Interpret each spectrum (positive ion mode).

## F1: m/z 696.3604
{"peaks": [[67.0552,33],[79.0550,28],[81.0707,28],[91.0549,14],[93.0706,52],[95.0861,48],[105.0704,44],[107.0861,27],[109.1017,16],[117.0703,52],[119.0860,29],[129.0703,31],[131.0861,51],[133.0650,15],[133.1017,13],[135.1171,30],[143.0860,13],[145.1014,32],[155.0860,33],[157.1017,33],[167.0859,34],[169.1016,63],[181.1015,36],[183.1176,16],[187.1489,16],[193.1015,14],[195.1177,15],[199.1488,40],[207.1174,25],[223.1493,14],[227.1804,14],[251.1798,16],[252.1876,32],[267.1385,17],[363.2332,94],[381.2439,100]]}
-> Tentative composition C35H54NO13+. tR 804 s.
Peaks:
  m/z 381.2439 C25H33O3+
  m/z 363.2332 C25H31O2+
  m/z 267.1385 C18H19O2+
  m/z 252.1876 C19H24+•
  m/z 251.1798 C19H23+
  m/z 227.1804 C17H23+
  m/z 223.1493 C17H19+
  m/z 207.1174 C16H15+
  m/z 199.1488 C15H19+
  m/z 195.1177 C15H15+
  m/z 193.1015 C15H13+
  m/z 187.1489 C14H19+
  m/z 183.1176 C14H15+
  m/z 181.1015 C14H13+
  m/z 169.1016 C13H13+
  m/z 167.0859 C13H11+
  m/z 157.1017 C12H13+
  m/z 155.0860 C12H11+
  m/z 145.1014 C11H13+
  m/z 143.0860 C11H11+
  m/z 135.1171 C10H15+
  m/z 133.1017 C10H13+
  m/z 133.0650 C9H9O+
  m/z 131.0861 C10H11+
  m/z 129.0703 C10H9+
  m/z 119.0860 C9H11+
  m/z 117.0703 C9H9+
  m/z 109.1017 C8H13+
  m/z 107.0861 C8H11+
  m/z 105.0704 C8H9+
  m/z 95.0861 C7H11+
  m/z 93.0706 C7H9+
  m/z 91.0549 C7H7+
  m/z 81.0707 C6H9+
  m/z 79.0550 C6H7+
  m/z 67.0552 C5H7+

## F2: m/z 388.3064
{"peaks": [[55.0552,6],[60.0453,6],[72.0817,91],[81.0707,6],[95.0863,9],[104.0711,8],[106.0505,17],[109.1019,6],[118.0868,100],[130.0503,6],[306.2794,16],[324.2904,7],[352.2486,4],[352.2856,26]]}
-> Ion C21H42NO5+, likely [M+H]+ of C21H41NO5; structure open. tR 804 s.
Structure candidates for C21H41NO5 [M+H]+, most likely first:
  Mycestericin F, CCCCCCC(=O)CCCCCCCCCCC(O)C(N)(CO)C(=O)O, p=14%
  2-amino-3,4-dihydroxy-2-(hydroxymethyl)icos-6-enoic acid, CCCCCCCCCCCCCC=CCC(O)C(O)C(N)(CO)C(=O)O, p=3%
  other, p=83%
Peaks:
  m/z 352.2856 C21H38NO3+
  m/z 324.2904 C20H38NO2+
  m/z 306.2794 C20H36NO+
  m/z 130.0503 C5H8NO3+
  m/z 118.0868 C5H12NO2+
  m/z 109.1019 C8H13+
  m/z 106.0505 C3H8NO3+
  m/z 104.0711 C4H10NO2+
  m/z 95.0863 C7H11+
  m/z 81.0707 C6H9+
  m/z 72.0817 C4H10N+
  m/z 60.0453 C2H6NO+
  m/z 55.0552 C4H7+

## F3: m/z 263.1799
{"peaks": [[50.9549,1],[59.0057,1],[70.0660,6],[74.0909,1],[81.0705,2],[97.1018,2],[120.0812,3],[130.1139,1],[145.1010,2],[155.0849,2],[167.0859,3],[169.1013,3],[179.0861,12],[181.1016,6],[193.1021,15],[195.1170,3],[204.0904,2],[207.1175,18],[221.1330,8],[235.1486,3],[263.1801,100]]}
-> Mass differences fit C2H4 to 235.1486, C3H6 to 221.1330, C4H8 to 207.1175, C5H8 to 195.1170. Small ions: 97.1018 C7H13+, 81.0705 C6H9+. No confident formula. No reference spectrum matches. tR 808 s.

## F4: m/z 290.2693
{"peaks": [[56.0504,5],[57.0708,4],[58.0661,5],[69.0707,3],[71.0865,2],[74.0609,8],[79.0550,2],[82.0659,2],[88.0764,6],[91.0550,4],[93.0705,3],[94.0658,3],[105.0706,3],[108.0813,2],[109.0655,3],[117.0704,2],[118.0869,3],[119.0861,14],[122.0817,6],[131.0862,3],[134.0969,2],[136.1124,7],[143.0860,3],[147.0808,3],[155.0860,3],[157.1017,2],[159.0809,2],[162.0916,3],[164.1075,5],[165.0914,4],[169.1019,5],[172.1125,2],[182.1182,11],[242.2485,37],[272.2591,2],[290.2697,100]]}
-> Tentative composition C16H36NO3+. This scan alone may not settle the call. tR 810 s.
Structure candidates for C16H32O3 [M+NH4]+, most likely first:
  16-hydroxypalmitic acid, O=C(O)CCCCCCCCCCCCCCCO, p=8%
  hydroxyhexadecanoate, CCCCCCCCCCCCCCC(O)C(=O)O, p=3%
  other, p=89%
Peaks:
  m/z 290.2697 C16H36NO3+ precursor
  m/z 272.2591 C16H34NO2+
  m/z 242.2485 C15H32NO+
  m/z 136.1124 C9H14N+
  m/z 122.0817 C4H12NO3+
  m/z 119.0861 C9H11+
  m/z 118.0869 C5H12NO2+
  m/z 109.0655 C7H9O+
  m/z 108.0813 C7H10N+
  m/z 105.0706 C8H9+
  m/z 94.0658 C6H8N+
  m/z 93.0705 C7H9+
  m/z 91.0550 C7H7+
  m/z 88.0764 C4H10NO+
  m/z 82.0659 C5H8N+
  m/z 79.0550 C6H7+
  m/z 74.0609 C3H8NO+
  m/z 71.0865 C5H11+
  m/z 69.0707 C5H9+
  m/z 58.0661 C3H8N+
  m/z 57.0708 C4H9+
  m/z 56.0504 C3H6N+

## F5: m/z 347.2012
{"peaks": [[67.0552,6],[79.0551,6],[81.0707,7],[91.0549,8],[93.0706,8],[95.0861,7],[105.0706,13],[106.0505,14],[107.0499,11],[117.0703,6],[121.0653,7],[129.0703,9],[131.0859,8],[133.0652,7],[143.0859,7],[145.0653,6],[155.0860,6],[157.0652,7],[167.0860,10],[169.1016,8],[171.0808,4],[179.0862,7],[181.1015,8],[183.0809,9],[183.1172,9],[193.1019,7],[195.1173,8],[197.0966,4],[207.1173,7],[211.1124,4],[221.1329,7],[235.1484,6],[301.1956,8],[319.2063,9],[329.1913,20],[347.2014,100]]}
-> Tentative composition C24H27O2+. tR 812 s.
Peaks:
  m/z 347.2014 C24H27O2+ precursor
  m/z 329.1913 C24H25O+
  m/z 319.2063 C23H27O+
  m/z 301.1956 C23H25+
  m/z 235.1484 C18H19+
  m/z 221.1329 C17H17+
  m/z 211.1124 C15H15O+
  m/z 207.1173 C16H15+
  m/z 197.0966 C14H13O+
  m/z 195.1173 C15H15+
  m/z 193.1019 C15H13+
  m/z 183.1172 C14H15+
  m/z 183.0809 C13H11O+
  m/z 181.1015 C14H13+
  m/z 179.0862 C14H11+
  m/z 171.0808 C12H11O+
  m/z 169.1016 C13H13+
  m/z 167.0860 C13H11+
  m/z 157.0652 C11H9O+
  m/z 155.0860 C12H11+
  m/z 145.0653 C10H9O+
  m/z 143.0859 C11H11+
  m/z 133.0652 C9H9O+
  m/z 131.0859 C10H11+
  m/z 129.0703 C10H9+
  m/z 121.0653 C8H9O+
  m/z 117.0703 C9H9+
  m/z 107.0499 C7H7O+
  m/z 105.0706 C8H9+
  m/z 95.0861 C7H11+
  m/z 93.0706 C7H9+
  m/z 91.0549 C7H7+
  m/z 81.0707 C6H9+
  m/z 79.0551 C6H7+
  m/z 67.0552 C5H7+

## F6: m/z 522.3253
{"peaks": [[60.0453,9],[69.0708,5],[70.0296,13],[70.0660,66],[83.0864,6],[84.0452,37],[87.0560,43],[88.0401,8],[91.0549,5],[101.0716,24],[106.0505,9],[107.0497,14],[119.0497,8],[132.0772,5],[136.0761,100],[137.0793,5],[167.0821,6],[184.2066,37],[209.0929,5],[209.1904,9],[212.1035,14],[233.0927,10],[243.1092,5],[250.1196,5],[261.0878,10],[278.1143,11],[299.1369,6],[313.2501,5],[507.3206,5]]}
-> Small ions: 167.0821 C8H11N2O2+, 136.0761 C8H10NO+, 107.0497 C7H7O+, 106.0505 C3H8NO3+, 101.0716 C4H9N2O+, 91.0549 C7H7+, 88.0401 C3H6NO2+, 87.0560 C3H7N2O+, 84.0452 C4H6NO+. Possible markers: 136.0761 (tyrosine immonium), 84.0452 (glutamate or glutamine fragment). No confident formula. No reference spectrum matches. tR 814 s.

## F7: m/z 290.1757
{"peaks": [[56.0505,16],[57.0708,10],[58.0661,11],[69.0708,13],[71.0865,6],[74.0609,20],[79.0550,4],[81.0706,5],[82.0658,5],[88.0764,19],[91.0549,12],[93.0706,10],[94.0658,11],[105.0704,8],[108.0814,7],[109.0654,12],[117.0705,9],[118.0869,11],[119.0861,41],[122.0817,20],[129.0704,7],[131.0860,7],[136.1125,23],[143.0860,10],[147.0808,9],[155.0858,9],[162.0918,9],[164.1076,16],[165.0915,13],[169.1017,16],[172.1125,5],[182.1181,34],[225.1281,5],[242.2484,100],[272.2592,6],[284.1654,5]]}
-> Ion formula C17H24NO3+; adduct and structure open. tR 815 s.
Peaks:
  m/z 225.1281 C16H17O+
  m/z 182.1181 C10H16NO2+
  m/z 172.1125 C12H14N+
  m/z 169.1017 C13H13+
  m/z 165.0915 C10H13O2+
  m/z 164.1076 C10H14NO+
  m/z 162.0918 C10H12NO+
  m/z 155.0858 C12H11+
  m/z 147.0808 C10H11O+
  m/z 143.0860 C11H11+
  m/z 136.1125 C9H14N+
  m/z 131.0860 C10H11+
  m/z 129.0704 C10H9+
  m/z 122.0817 C4H12NO3+
  m/z 119.0861 C9H11+
  m/z 118.0869 C5H12NO2+
  m/z 117.0705 C9H9+
  m/z 109.0654 C7H9O+
  m/z 108.0814 C7H10N+
  m/z 105.0704 C8H9+
  m/z 94.0658 C6H8N+
  m/z 93.0706 C7H9+
  m/z 91.0549 C7H7+
  m/z 88.0764 C4H10NO+
  m/z 82.0658 C5H8N+
  m/z 81.0706 C6H9+
  m/z 79.0550 C6H7+
  m/z 74.0609 C3H8NO+
  m/z 71.0865 C5H11+
  m/z 69.0708 C5H9+
  m/z 58.0661 C3H8N+
  m/z 57.0708 C4H9+
  m/z 56.0505 C3H6N+

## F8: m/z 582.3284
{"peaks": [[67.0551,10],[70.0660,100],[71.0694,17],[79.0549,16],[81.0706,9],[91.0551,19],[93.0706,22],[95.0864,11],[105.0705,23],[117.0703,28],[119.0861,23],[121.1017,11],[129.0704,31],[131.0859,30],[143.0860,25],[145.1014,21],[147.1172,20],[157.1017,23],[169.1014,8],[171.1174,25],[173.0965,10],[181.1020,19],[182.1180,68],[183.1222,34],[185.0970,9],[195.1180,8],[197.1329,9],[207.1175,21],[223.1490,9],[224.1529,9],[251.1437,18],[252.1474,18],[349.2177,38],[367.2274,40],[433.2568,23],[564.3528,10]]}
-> Small ions: 171.1174 C13H15+, 169.1014 C13H13+, 157.1017 C12H13+, 147.1172 C11H15+, 145.1014 C11H13+, 143.0860 C11H11+, 131.0859 C10H11+, 129.0704 C10H9+, 121.1017 C9H13+, 119.0861 C9H11+, 117.0703 C9H9+, 105.0705 C8H9+, 95.0864 C7H11+, 93.0706 C7H9+, 81.0706 C6H9+, 79.0549 C6H7+. No confident formula. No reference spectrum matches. tR 817 s.

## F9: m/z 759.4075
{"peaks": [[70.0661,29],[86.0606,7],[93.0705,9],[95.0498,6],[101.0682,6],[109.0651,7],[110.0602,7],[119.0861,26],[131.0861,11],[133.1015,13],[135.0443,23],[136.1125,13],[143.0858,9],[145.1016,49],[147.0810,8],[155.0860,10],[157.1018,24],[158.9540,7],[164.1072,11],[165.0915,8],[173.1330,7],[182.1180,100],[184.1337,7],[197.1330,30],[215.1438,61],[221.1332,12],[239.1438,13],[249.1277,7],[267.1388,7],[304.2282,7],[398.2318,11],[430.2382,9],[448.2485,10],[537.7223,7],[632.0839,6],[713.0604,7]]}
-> Small ions: 173.1330 C13H17+, 164.1072 C10H14NO+, 157.1018 C12H13+, 155.0860 C12H11+, 145.1016 C11H13+, 143.0858 C11H11+, 136.1125 C9H14N+, 133.1015 C10H13+, 131.0861 C10H11+, 119.0861 C9H11+, 110.0602 C6H8NO+, 109.0651 C7H9O+, 95.0498 C6H7O+, 93.0705 C7H9+, 86.0606 C4H8NO+. Ranked ion formulas (unconfirmed): C40H59N2O12+ 0.10. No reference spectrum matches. tR 822 s.

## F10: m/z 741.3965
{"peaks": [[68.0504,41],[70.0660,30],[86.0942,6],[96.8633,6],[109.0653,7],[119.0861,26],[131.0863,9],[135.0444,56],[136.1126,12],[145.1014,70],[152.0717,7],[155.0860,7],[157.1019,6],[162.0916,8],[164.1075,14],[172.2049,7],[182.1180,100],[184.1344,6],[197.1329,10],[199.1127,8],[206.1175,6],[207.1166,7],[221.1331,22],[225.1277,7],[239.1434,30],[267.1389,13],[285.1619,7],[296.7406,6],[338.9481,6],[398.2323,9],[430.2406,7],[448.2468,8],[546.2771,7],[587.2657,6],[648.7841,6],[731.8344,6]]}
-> Small ions: 164.1075 C10H14NO+, 162.0916 C10H12NO+, 157.1019 C12H13+, 155.0860 C12H11+, 152.0717 C8H10NO2+, 145.1014 C11H13+, 136.1126 C9H14N+, 131.0863 C10H11+, 119.0861 C9H11+, 109.0653 C7H9O+. No confident formula. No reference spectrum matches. tR 823 s.

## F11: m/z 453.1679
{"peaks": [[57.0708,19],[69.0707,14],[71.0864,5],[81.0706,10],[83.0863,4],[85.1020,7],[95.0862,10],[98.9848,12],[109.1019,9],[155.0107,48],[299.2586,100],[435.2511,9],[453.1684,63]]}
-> Small ions: 109.1019 C8H13+, 95.0862 C7H11+, 81.0706 C6H9+. No confident formula. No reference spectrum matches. tR 823 s.

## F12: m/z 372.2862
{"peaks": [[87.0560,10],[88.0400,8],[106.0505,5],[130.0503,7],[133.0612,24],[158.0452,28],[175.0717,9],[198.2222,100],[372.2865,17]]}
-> Ranked ion formulas (unconfirmed): C19H38N3O4+ 0.68. If right, neutral C19H37N3O4, [M+H]+. Under C19H38N3O4+: fragment formulas: 198.2222 C13H28N+, 175.0717 C6H11N2O4+, 158.0452 C6H8NO4+, 133.0612 C4H9N2O3+, 130.0503 C5H8NO3+, 106.0505 C3H8NO3+, 88.0400 C3H6NO2+, 87.0560 C3H7N2O+. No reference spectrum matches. tR 824 s.

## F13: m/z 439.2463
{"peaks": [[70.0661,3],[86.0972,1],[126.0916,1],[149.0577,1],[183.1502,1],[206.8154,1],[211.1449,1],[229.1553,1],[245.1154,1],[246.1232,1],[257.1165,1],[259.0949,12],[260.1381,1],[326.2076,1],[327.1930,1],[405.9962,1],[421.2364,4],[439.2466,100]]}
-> Mass differences fit H2O to 421.2364. Small ions: 126.0916 C7H12NO+. No confident formula. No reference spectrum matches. tR 826 s.

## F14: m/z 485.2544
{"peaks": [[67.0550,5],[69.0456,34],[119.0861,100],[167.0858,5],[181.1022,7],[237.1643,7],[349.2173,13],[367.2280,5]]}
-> Tentative composition C28H37O7+. This ion alone may not settle the call. tR 827 s.
Peaks:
  m/z 367.2280 C24H31O3+
  m/z 349.2173 C24H29O2+
  m/z 237.1643 C18H21+
  m/z 181.1022 C14H13+
  m/z 167.0858 C13H11+
  m/z 119.0861 C9H11+
  m/z 67.0550 C5H7+

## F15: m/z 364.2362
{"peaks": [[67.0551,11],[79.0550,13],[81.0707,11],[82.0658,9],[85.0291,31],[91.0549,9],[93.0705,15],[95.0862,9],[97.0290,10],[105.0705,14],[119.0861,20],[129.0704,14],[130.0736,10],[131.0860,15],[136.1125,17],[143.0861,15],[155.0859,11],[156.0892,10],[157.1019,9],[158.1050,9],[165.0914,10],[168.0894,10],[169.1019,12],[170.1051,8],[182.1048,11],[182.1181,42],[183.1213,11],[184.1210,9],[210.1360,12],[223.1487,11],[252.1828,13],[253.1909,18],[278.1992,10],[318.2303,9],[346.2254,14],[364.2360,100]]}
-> Mass differences fit H2O to 346.2254, CH2O2 to 318.2303. Small ions: 169.1019 C13H13+, 157.1019 C12H13+, 155.0859 C12H11+, 143.0861 C11H11+, 136.1125 C9H14N+, 131.0860 C10H11+, 129.0704 C10H9+, 119.0861 C9H11+, 105.0705 C8H9+, 97.0290 C5H5O2+, 95.0862 C7H11+, 93.0705 C7H9+, 91.0549 C7H7+, 85.0291 C4H5O2+, 82.0658 C5H8N+, 79.0550 C6H7+. Possible markers: 91.0549 (benzyl or tropylium). No confident formula. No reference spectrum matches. tR 827 s.

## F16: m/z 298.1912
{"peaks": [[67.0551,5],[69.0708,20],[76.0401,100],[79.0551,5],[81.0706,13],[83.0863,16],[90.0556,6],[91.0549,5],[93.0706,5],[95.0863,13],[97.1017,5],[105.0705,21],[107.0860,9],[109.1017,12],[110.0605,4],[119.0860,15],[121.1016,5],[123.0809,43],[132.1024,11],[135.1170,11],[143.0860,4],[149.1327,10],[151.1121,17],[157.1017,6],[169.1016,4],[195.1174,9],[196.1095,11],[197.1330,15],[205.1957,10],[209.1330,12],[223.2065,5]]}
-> Small ions: 157.1017 C12H13+, 151.1121 C10H15O+, 149.1327 C11H17+, 135.1170 C10H15+, 132.1024 C6H14NO2+, 123.0809 C8H11O+, 121.1016 C9H13+, 119.0860 C9H11+, 109.1017 C8H13+, 107.0860 C8H11+, 105.0705 C8H9+, 95.0863 C7H11+, 93.0706 C7H9+, 91.0549 C7H7+, 90.0556 C3H8NO2+, 83.0863 C6H11+, 81.0706 C6H9+. No confident formula. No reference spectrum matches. tR 831 s.

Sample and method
Organism: Bacillus amyloliquefaciens
MS platform: Q Exactive
Preparation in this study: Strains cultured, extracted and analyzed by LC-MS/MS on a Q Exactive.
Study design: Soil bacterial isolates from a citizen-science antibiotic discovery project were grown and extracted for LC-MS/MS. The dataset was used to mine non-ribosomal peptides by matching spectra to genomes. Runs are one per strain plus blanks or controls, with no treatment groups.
Strain: GZYCT-4
Study: Tiny Earth JGI strains Batch 1
